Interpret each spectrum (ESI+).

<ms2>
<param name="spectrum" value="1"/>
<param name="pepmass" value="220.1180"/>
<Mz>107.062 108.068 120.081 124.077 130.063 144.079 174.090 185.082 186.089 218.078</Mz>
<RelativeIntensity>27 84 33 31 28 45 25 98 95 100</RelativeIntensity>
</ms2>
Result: Ion formula probably C9H18NO5+. This scan alone may not settle the call. Much of the strong signal is not assigned to this ion. RT 0.7 min.

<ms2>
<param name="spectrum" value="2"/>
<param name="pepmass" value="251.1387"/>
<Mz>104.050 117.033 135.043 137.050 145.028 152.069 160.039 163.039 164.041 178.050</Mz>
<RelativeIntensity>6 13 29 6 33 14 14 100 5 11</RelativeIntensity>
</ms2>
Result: Likely Caffeoyl putrescin, NCCCCNC(=O)C=Cc1ccc(O)c(O)c1 (C13H18N2O3, [M+H]+). Class: Cinnamic acids and derivatives. RT 0.7 min.
Peak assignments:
- 104.050 C7H6N+ (loss of C6H13NO3)
- 117.033 C8H5O+ (loss of C5H14N2O2)
- 135.043 C8H7O2+ (*C=Cc1ccc(O)c(O)c1)
- 152.069 C8H10NO2+ (loss of C5H9NO)
- 163.039 C9H7O3+ caffeoyl acylium
Possible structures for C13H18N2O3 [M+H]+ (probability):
- Caffeoyl putrescin, NCCCCNC(=O)C=Cc1ccc(O)c(O)c1: 0.83
- none of these: 0.17

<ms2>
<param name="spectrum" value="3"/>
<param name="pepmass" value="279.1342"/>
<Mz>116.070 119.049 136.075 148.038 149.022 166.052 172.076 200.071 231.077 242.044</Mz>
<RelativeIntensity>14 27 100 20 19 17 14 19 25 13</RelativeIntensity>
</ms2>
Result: C14H19N2O4+; most likely C14H18N2O4 as [M+H]+. No structure assigned. This scan alone may not settle the call. RT 0.7 min.
Peak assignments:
- 116.070 C5H10NO2+ (loss of C9H9NO2)
- 119.049 C8H7O+ (loss of C6H12N2O3)
- 136.075 C8H10NO+ (loss of C6H9NO3)
- 148.038 C8H6NO2+ (loss of C6H13NO2)
- 149.022 C8H5O3+ (loss of C6H14N2O)
- 166.052 C11H6N2+•
- 172.076 C11H10NO+ (loss of C3H9NO3)
- 200.071 C12H10NO2+ (loss of C2H9NO2)

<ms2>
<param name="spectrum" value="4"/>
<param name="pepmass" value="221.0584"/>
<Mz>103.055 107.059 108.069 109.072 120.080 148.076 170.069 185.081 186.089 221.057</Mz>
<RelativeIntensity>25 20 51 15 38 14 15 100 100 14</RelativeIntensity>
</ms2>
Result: C10H10ClN4+; most likely C10H9ClN4 as [M+H]+. No structure assigned. RT 0.7 min.
Peak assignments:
- 108.069 C6H8N2+•
- 120.080 C8H10N+ (loss of C2ClN3)
- 185.081 C10H9N4+ (loss of HCl)
- 186.089 C10H10N4+•
- 221.057 C10H10ClN4+ (precursor)

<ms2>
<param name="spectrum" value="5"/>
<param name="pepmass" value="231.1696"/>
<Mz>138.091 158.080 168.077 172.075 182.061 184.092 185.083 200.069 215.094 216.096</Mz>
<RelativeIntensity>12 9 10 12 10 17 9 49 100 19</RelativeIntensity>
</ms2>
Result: Ion formula probably C11H23N2O3+. This scan alone may not settle the call. Much of the strong signal is not assigned to this ion. RT 0.7 min.

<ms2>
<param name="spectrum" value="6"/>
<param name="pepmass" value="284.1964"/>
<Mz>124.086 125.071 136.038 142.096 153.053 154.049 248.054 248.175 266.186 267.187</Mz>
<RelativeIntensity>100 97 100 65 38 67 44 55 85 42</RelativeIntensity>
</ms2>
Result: Ion formula probably C14H26N3O3+. RT 0.8 min.
Peak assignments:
- 124.086 C6H10N3+ (loss of C8H16O3)
- 125.071 C6H9N2O+ (loss of C8H17NO2)
- 136.038 C7H6NO2+ (loss of C7H20N2O)
- 142.096 C6H12N3O+ (loss of C8H14O2)
- 153.053 C6H7N3O2+•
- 154.049 C7H8NO3+ (loss of C7H18N2)
- 248.175 C14H22N3O+ (loss of 2 H2O)
- 266.186 C14H24N3O2+ (loss of H2O)

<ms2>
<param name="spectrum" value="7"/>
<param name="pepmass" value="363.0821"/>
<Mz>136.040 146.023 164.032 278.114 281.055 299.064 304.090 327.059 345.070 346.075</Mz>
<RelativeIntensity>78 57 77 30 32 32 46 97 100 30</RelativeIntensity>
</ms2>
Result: Precursor loses H2O to 345.070. RT 0.8 min.

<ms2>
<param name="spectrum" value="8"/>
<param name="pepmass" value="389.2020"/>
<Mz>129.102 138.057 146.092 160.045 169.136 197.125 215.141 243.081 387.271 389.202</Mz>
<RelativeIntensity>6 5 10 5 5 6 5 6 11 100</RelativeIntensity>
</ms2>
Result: Ion formula probably C16H29N4O7+. This scan alone may not settle the call. RT 0.8 min.

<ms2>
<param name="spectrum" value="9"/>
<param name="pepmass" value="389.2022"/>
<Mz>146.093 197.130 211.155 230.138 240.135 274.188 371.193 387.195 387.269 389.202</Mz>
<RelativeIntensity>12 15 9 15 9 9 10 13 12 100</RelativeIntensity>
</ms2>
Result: C16H29N4O7+; most likely C16H28N4O7 as [M+H]+. No structure assigned. This scan alone may not settle the call. RT 0.8 min.
Peak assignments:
- 211.155 C10H19N4O+ (loss of C6H10O6)
- 230.138 C11H20NO4+ (loss of C5H9N3O3)

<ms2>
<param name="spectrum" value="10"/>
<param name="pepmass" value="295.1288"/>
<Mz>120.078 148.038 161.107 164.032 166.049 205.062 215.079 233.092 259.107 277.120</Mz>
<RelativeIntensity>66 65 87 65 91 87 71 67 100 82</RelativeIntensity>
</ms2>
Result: Ion formula probably C14H19N2O5+. RT 0.8 min.

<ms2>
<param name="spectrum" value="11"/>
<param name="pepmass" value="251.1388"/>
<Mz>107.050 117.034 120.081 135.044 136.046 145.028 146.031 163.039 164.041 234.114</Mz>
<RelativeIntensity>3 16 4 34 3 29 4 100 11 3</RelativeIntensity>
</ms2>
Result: Likely Caffeoyl putrescin, NCCCCNC(=O)C=Cc1ccc(O)c(O)c1 (C13H18N2O3, [M+H]+). Class: Cinnamic acids and derivatives. RT 0.9 min.
Peak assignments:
- 117.034 C8H5O+ (loss of C5H14N2O2)
- 135.044 C8H7O2+ (*C=Cc1ccc(O)c(O)c1)
- 163.039 C9H7O3+ caffeoyl acylium
Possible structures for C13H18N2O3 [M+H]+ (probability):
- Caffeoyl putrescin, NCCCCNC(=O)C=Cc1ccc(O)c(O)c1: 0.88
- none of these: 0.12

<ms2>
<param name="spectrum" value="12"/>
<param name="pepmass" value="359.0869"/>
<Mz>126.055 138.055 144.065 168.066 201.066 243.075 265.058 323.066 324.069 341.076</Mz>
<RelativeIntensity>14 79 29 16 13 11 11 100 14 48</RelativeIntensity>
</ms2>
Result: Precursor loses H2O to 341.076, 2 H2O to 323.066. By mass alone: 168.066 C8H10NO3+, 144.065 C6H10NO3+, 138.055 C7H8NO2+, 126.055 C6H8NO2+. RT 0.9 min.

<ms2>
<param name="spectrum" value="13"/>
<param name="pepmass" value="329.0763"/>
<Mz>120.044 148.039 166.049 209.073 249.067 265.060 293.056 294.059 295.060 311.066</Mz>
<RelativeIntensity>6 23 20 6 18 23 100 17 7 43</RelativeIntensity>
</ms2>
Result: C16H13N2O6+; most likely C16H12N2O6 as [M+H]+. No structure assigned. RT 0.9 min.
Peak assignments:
- 120.044 C7H6NO+
- 148.039 C8H6NO2+ (loss of C8H7NO4)
- 166.049 C8H8NO3+ (loss of C8H5NO3)
- 265.060 C15H9N2O3+ (loss of CH2O2 + H2O)
- 293.056 C16H9N2O4+ (loss of 2 H2O)
- 311.066 C16H11N2O5+ (loss of H2O)
Possible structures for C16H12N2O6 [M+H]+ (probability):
- O=C(O)c1cccc(N=CC=Nc2cccc(C(=O)O)c2O)c1O: 0.22
- 2-[[2-(2-carboxyanilino)-2-oxoacetyl]amino]benzoic acid, O=C(Nc1ccccc1C(=O)O)C(=O)Nc1ccccc1C(=O)O: 0.04
- O=C(O)c1ccc(N=CC=Nc2ccc(C(=O)O)c(O)c2)cc1O: 0.04
- none of these: 0.70

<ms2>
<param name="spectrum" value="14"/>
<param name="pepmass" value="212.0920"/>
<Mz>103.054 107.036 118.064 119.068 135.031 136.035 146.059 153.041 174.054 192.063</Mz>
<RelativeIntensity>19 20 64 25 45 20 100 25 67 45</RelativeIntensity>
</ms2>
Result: Formula candidates: C10H14NO4+ (50% of fragment height). By mass alone: 118.064 C8H8N+, 103.054 C8H7+. RT 1.0 min.

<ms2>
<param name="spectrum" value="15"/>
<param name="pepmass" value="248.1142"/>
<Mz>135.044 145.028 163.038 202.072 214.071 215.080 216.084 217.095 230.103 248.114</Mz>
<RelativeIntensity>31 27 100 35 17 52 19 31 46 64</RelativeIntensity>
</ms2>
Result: Ion formula probably C11H14N5O2+. This scan alone may not settle the call. RT 1.0 min.
Peak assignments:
- 135.044 C8H7O2+ (loss of C3H7N5)
- 163.038 C7H5N3O2+•
- 202.072 C9H8N5O+ (loss of C2H6O)
- 214.071 C10H8N5O+ (loss of CH6O)
- 215.080 C10H9N5O+•
- 217.095 C10H11N5O+•
- 230.103 C11H12N5O+ (loss of H2O)
Possible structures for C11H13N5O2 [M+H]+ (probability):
- CC(CO)c1cn2c3nc[nH]c3c(=O)n(C)c2n1 (in silico): 0.11
- none of these: 0.89

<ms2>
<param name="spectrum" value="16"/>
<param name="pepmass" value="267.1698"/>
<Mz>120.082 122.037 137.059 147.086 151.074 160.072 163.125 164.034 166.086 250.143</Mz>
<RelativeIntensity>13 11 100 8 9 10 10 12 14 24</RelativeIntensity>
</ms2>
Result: C14H23N2O3+; most likely C14H22N2O3 as [M+H]+. No structure assigned. RT 1.0 min.
Peak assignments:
- 122.037 C7H6O2+•
- 137.059 C8H9O2+ (loss of C6H14N2O)
- 166.086 C9H12NO2+ (loss of C5H11NO)
- 250.143 C14H20NO3+ (loss of NH3)
Possible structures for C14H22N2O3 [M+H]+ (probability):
- COc1cc(CCC(=O)NCCCCN)ccc1O: 0.15
- NCCCCNC(=O)CCCc1ccc(O)c(O)c1 (in silico): 0.03
- none of these: 0.82

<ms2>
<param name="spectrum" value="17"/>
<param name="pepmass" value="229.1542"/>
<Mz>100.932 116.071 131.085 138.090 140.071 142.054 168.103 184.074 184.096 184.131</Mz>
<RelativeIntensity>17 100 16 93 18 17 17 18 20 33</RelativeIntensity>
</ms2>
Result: C11H21N2O3+; most likely C11H20N2O3 as [M+H]+. No structure assigned. RT 1.0 min.
Peak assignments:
- 116.071 C5H10NO2+ (loss of C6H11NO)
- 131.085 C10H11+ (loss of CH10N2O3)
- 138.090 C8H12NO+ (loss of C3H9NO2)
- 140.071 C7H10NO2+ (loss of C4H11NO)
- 184.096 C9H14NO3+ (loss of C2H7N)

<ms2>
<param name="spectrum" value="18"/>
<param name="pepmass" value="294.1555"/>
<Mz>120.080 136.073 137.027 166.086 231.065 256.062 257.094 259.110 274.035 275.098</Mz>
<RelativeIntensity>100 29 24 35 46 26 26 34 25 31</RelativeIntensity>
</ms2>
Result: By mass alone: 120.080 C8H10N+. RT 1.0 min.

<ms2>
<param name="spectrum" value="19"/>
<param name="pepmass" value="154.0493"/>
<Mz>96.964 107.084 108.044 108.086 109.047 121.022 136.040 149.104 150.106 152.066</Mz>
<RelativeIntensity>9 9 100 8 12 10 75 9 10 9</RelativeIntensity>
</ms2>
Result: C7H8NO3+; most likely C7H7NO3 as [M+H]+. No structure assigned. This scan alone may not settle the call. RT 1.1 min.
Peak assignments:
- 108.044 C6H6NO+ (loss of CH2O2)
Possible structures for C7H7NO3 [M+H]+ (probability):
- 5-Aminosalicylic acid, Nc1ccc(O)c(C(=O)O)c1: 0.20
- O=C1C=CC(CO)=CC1=NO: 0.06
- 3-Hydroxyanthranilic acid, Nc1c(O)cccc1C(=O)O: 0.04
- 2-Amino-5-hydroxybenzoic acid, Nc1ccc(O)cc1C(=O)O: 0.03
- none of these: 0.67

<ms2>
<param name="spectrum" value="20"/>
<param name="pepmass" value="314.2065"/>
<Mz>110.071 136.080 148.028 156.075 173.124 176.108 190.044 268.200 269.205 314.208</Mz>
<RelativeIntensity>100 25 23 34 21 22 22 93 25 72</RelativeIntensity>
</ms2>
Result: Ion formula probably C15H28N3O4+. This scan alone may not settle the call. RT 1.1 min.

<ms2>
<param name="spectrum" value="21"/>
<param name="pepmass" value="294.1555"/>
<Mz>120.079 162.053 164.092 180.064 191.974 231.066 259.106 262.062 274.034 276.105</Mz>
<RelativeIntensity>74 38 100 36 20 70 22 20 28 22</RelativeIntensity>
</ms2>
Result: Unknown. RT 1.1 min.

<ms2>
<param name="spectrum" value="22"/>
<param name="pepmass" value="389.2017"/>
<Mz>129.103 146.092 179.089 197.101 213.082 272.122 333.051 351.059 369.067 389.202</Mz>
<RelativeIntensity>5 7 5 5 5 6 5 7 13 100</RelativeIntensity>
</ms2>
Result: C16H29N4O7+; most likely C16H28N4O7 as [M+H]+. No structure assigned. This scan alone may not settle the call. RT 1.1 min.
Peak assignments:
- 146.092 C5H12N3O2+
- 197.101 C7H17O6+ (loss of C9H12N4O)
- 213.082 C4H13N4O6+ (loss of C12H16O)
- 389.202 C16H29N4O7+ (precursor)

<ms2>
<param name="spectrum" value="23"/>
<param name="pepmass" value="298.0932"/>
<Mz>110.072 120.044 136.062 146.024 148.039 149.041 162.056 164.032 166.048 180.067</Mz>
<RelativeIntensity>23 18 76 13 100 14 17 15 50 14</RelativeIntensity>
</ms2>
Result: Ion formula probably C13H16NO7+. This scan alone may not settle the call. RT 1.2 min.

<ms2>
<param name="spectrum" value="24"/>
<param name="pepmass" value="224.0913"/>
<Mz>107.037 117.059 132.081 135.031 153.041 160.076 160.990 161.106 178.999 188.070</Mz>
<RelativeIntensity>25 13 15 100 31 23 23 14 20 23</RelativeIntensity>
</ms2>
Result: C11H14NO4+; most likely C11H13NO4 as [M+H]+. No structure assigned. This scan alone may not settle the call. RT 1.2 min.
Peak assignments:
- 107.037 C6H5NO+•
- 132.081 C9H10N+ (loss of C2H4O4)
- 135.031 C7H5NO2+•
- 153.041 C7H7NO3+•
- 160.076 C10H10NO+ (loss of CH2O2 + H2O)
- 188.070 C11H10NO2+ (loss of 2 H2O)

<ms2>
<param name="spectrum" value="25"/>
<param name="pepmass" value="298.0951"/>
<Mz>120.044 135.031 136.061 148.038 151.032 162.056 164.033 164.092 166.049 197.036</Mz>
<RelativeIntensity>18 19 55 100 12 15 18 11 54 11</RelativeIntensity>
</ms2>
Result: Ion formula probably C11H16N5O3S+. This scan alone may not settle the call. RT 1.3 min.
Peak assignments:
- 120.044 C7H6NO+ (loss of C4H10N4O2S)
- 135.031 C7H5NO2+•
- 136.061 C5H6N5+ (loss of C6H10O3S)
- 148.038 C6H4N4O+•
- 151.032 C7H7N2S+ (loss of C4H9N3O3)
- 164.033 C8H6NO3+ (loss of C3H10N4S)
- 164.092 C7H10N5+ (loss of C4H6O3S)
- 166.049 C8H8NO3+ (loss of C3H8N4S)
- 197.036 C6H7N5OS+•

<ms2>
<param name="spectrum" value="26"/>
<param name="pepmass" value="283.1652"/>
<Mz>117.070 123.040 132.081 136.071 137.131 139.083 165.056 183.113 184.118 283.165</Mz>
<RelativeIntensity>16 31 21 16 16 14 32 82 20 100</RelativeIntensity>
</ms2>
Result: Formula candidates: C14H23N2O4+ (38% of fragment height). By mass alone: 137.131 C10H17+, 132.081 C9H10N+. RT 1.3 min.

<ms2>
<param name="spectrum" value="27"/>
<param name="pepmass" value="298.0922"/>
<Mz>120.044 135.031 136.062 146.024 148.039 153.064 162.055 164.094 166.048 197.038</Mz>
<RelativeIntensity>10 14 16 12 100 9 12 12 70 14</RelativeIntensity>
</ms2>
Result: C13H16NO7+; most likely C13H15NO7 as [M+H]+. No structure assigned. This scan alone may not settle the call. RT 1.3 min.
Peak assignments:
- 120.044 C7H6NO+ (loss of C6H10O6)
- 135.031 C7H5NO2+•
- 148.039 C8H6NO2+ (loss of C5H10O5)
- 166.048 C8H8NO3+ (loss of C5H8O4)

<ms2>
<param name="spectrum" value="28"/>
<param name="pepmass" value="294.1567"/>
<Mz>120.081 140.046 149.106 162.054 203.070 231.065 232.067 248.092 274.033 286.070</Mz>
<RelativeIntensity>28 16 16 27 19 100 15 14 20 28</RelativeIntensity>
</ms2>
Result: By mass alone: 149.106 C9H13N2+, 120.081 C8H10N+. RT 1.3 min.

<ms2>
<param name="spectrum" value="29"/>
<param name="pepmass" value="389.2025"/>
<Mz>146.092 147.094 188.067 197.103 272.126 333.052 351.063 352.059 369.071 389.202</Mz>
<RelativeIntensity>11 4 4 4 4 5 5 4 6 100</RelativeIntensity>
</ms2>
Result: By mass alone: 146.092 C5H12N3O2+. RT 1.3 min.

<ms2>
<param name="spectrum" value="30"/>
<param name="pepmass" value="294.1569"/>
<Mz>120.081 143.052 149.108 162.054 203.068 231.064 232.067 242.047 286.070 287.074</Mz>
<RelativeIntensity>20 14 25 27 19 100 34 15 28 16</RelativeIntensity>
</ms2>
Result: By mass alone: 120.081 C8H10N+. RT 1.3 min.

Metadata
The study covers: Homo sapiens, Rattus norvegicus
Instrument: maXis
Preparation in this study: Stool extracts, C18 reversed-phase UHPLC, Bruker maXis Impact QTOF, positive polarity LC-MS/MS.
Sample metadata: method: C18 RP-UHPLC, positive mode, Bruker maXis Impact; material: stool
Title: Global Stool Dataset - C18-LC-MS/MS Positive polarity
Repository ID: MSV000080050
